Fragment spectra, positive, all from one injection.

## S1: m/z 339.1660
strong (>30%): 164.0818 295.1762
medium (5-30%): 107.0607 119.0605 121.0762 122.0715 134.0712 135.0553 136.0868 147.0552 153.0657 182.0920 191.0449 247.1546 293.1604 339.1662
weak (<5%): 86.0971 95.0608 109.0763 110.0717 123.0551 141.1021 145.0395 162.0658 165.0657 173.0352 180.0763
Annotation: C15H23N4O5+; most likely C15H22N4O5 as [M+H]+. No structure assigned. Retention time: 0.7 min.
Peak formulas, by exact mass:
  107.0607 C6H7N2+
  119.0605 C7H7N2+
  121.0762 C7H9N2+
  122.0715 C6H8N3+
  134.0712 C7H8N3+
  135.0553 C7H7N2O+
  136.0868 C7H10N3+
  147.0552 C8H7N2O+
  153.0657 C7H9N2O2+
  164.0818 C8H10N3O+
  180.0763 C8H10N3O2+
  182.0920 C8H12N3O2+
  191.0449 C9H7N2O3+
  293.1604 C14H21N4O3+
  295.1762 C14H23N4O3+
  339.1662 precursor

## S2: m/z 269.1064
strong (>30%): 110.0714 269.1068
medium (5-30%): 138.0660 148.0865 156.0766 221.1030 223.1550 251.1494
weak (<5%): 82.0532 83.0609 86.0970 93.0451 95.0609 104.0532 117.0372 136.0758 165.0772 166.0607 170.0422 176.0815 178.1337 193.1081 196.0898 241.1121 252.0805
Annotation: Best ion formula, uncertain: C11H17N4O2S+. Retention time: 0.5 min.
Peak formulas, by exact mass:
  110.0714 C5H8N3+
  138.0660 C6H8N3O+
  148.0865 C8H10N3+
  156.0766 C6H10N3O2+
  193.1081 C9H13N4O+
  221.1030 C10H13N4O2+
  269.1068 precursor

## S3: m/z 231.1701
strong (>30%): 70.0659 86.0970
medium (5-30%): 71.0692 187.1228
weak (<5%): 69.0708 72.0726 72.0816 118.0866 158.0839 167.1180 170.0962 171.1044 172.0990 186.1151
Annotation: [M+H]+ of C11H22N2O3; a weak lead is H-Ile-Val-OH, CCC(C)C(N)C(=O)NC(C(=O)O)C(C)C or something close to it. Class: Carboxylic acids and derivatives. Retention time: 0.9 min.
Peak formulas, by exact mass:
  69.0708 C5H9+
  70.0659 C4H8N+
  86.0970 C5H12N+
Ranked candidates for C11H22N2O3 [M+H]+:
  H-Ile-Val-OH, CCC(C)C(N)C(=O)NC(C(=O)O)C(C)C, p=0.49
  Leucylvaline, CC(C)CC(N)C(=O)NC(C(=O)O)C(C)C, p=0.06
  something else, p=0.45

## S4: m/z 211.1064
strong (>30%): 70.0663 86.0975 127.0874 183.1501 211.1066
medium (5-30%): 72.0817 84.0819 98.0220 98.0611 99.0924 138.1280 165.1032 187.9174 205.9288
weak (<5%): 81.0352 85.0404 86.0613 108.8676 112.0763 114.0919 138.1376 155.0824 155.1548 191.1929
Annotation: Best ion formula, uncertain: C10H15N2O3+. Another ion of the same compound would help confirm this. Retention time: 0.6 min.

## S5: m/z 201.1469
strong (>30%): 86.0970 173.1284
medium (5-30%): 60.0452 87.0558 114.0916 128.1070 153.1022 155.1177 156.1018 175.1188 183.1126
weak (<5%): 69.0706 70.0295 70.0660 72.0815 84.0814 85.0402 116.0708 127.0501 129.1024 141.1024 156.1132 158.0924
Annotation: Unassigned. Retention time: 0.8 min.

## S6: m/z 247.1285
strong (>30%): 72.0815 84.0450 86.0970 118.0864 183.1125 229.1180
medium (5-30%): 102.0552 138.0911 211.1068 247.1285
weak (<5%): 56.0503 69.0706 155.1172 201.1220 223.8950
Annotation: [M+H]+ of C10H18N2O5; a weak lead is H-glu-val-oh, CC(C)C(NC(=O)C(N)CCC(=O)O)C(=O)O or something close to it. Retention time: 0.5 min.
Peak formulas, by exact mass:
  72.0815 C4H10N+
  84.0450 C4H6NO+
  86.0970 C5H12N+
  102.0552 C4H8NO2+
  118.0864 C5H12NO2+
  138.0911 C8H12NO+
  155.1172 C8H15N2O+
  183.1125 C9H15N2O2+
  229.1180 C10H17N2O4+
  247.1285 precursor
Ranked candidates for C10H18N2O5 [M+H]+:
  H-glu-val-oh, CC(C)C(NC(=O)C(N)CCC(=O)O)C(=O)O, p=0.66
  gamma-glutamylvaline, CC(C)C(NC(=O)CCC(N)C(=O)O)C(=O)O, p=0.04
  something else, p=0.30

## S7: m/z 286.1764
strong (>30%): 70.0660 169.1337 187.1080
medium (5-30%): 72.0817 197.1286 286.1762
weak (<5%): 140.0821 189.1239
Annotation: [M+H]+ of C13H23N3O4; a weak lead is Pro-Val-Ala, CC(NC(=O)C(NC(=O)C1CCCN1)C(C)C)C(=O)O or something close to it. Retention time: 0.6 min.
Peak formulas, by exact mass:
  70.0660 C4H8N+
  72.0817 C4H10N+
  169.1337 C9H17N2O+
  187.1080 C8H15N2O3+
  197.1286 C10H17N2O2+
  286.1762 precursor
Ranked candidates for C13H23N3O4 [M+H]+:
  Pro-Val-Ala, CC(NC(=O)C(NC(=O)C1CCCN1)C(C)C)C(=O)O, p=0.68
  something else, p=0.32

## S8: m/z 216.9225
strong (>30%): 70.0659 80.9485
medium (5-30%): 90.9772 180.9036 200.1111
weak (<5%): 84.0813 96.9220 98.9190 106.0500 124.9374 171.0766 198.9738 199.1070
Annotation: Reads as inorganic or metal-containing ion. Retention time: 0.3 min.

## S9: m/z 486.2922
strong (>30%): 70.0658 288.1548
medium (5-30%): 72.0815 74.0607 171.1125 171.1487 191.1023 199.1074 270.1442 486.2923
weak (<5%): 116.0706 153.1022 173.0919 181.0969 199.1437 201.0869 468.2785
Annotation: Small ions: 74.0607 C3H8NO+, 72.0815 C4H10N+, 70.0658 C4H8N+. Retention time: 1.0 min.

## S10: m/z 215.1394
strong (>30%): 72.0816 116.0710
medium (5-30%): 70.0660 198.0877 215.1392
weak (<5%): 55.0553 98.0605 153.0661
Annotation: [M+H]+ of C10H18N2O3; probably Valylproline, CC(C)C(N)C(=O)N1CCCC1C(=O)O or a near isomer. Retention time: 0.7 min.
Peak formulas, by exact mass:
  70.0660 C4H8N+
  72.0816 C4H10N+
  116.0710 C5H10NO2+
  153.0661 C7H9N2O2+
  215.1392 precursor
Ranked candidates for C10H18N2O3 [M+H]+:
  Valylproline, CC(C)C(N)C(=O)N1CCCC1C(=O)O, p=0.76
  something else, p=0.24

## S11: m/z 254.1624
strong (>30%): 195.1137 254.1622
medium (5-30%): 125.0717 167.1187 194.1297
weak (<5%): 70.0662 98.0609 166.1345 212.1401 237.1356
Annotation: [M+H]+ of C11H19N5O2; a weak lead is Verpacamide A, NC(N)=NCCCC1NC(=O)C2CCCN2C1=O or something close to it. Class: Carboxylic acids and derivatives. Retention time: 0.6 min.
Peak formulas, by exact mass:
  125.0717 C6H9N2O+
  167.1187 C9H15N2O+
  194.1297 C10H16N3O+
  195.1137 C10H15N2O2+
  237.1356 C11H17N4O2+
  254.1622 precursor
Ranked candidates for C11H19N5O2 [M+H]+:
  Verpacamide A, NC(N)=NCCCC1NC(=O)C2CCCN2C1=O, p=0.60
  something else, p=0.40

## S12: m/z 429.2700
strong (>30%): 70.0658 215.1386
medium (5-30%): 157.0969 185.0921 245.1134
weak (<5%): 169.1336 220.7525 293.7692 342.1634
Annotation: Best ion formula, uncertain: C20H37N4O6+. Retention time: 0.6 min.
Peak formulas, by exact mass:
  70.0658 C4H8N+
  157.0969 C7H13N2O2+
  185.0921 C8H13N2O3+
  215.1386 C10H19N2O3+
  245.1134 C10H17N2O5+

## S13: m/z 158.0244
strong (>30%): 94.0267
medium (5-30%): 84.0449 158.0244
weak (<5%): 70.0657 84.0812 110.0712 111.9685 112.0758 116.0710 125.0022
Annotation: Best ion formula, uncertain: C4H9NNaO2S+. Retention time: 0.3 min.
Peak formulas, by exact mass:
  84.0449 C4H6NO+
  94.0267 C3H5NNaO+
  158.0244 precursor

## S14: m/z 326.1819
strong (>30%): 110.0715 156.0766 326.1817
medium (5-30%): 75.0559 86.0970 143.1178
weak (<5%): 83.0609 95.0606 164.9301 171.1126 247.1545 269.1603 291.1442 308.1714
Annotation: [M+H]+ of C14H23N5O4; a weak lead is CCC(C)C(NC(=O)CN)C(=O)NC(Cc1cnc[nH]1)C(=O)O or something close to it. Class: Polypeptides. Retention time: 0.4 min.
Peak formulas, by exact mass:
  75.0559 C2H7N2O+
  86.0970 C5H12N+
  95.0606 C5H7N2+
  110.0715 C5H8N3+
  143.1178 C7H15N2O+
  156.0766 C6H10N3O2+
  326.1817 precursor
Ranked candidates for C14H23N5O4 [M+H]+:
  CCC(C)C(NC(=O)CN)C(=O)NC(Cc1cnc[nH]1)C(=O)O, p=0.38
  CC(C)CC(NC(=O)CN)C(=O)NC(Cc1cnc[nH]1)C(=O)O, p=0.05
  something else, p=0.57

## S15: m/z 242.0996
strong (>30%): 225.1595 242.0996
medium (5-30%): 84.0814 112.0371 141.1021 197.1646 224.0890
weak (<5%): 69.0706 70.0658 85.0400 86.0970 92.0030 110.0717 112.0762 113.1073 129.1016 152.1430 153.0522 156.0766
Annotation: Composition C9H17NNaO5+; not identified further. Retention time: 0.8 min.

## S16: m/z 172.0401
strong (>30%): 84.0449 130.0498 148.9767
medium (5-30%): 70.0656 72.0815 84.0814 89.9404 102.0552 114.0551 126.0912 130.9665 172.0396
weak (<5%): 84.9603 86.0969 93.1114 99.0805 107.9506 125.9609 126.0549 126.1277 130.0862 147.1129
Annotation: Composition C5H11NNaO2S+; not identified further. Another ion of the same compound would help confirm this. Retention time: 0.4 min.

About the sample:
MS platform: Q Exactive Focus
Study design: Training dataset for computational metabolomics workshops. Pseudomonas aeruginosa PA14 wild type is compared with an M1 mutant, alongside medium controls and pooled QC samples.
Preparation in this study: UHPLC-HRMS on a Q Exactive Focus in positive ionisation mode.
This injection: run type: pooled QC; method: UHPLC-HRMS Q Exactive Focus positive mode
Dataset: PA M1 PA14 dataset workshop material
Accession: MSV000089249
